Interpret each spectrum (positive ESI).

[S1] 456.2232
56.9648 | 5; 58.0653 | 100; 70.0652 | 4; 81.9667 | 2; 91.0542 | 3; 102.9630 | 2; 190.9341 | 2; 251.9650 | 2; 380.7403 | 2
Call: By mass alone: 58.0653 C3H8N+. Ranked ion formulas (unconfirmed): C22H34NO9+ (49% of fragment height). Collision energy 80.

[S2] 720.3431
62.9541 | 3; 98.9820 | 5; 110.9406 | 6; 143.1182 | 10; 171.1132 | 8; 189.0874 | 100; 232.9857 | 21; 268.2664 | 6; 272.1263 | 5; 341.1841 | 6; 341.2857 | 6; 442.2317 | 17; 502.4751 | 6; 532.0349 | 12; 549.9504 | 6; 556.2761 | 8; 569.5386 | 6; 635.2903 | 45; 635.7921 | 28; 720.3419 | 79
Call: By mass alone: 171.1132 C8H15N2O2+, 143.1182 C7H15N2O+. Collision energy 15.

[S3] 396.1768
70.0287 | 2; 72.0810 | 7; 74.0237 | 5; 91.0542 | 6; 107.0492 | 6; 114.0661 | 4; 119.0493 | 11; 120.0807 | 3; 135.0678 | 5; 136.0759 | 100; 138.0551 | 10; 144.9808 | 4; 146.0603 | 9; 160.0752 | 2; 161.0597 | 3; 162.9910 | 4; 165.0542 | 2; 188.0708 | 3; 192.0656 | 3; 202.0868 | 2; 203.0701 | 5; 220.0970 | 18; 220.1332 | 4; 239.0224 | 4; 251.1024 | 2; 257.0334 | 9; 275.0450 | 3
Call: Main product ions: 220.0970 C12H14NO3+, 146.0603 C9H8NO+, 138.0551 C7H8NO2+, 136.0759 C8H10NO+, 119.0493 C8H7O+, 72.0810 C4H10N+. Tentatively Tyr-Val-Asp, CC(C)C(NC(=O)C(N)Cc1ccc(O)cc1)C(=O)NC(CC(=O)O)C(=O)O or a related isomer (C18H25N3O7, [M+H]+). Collision energy 50.

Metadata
Organism listed for the study: Homo sapiens
Title: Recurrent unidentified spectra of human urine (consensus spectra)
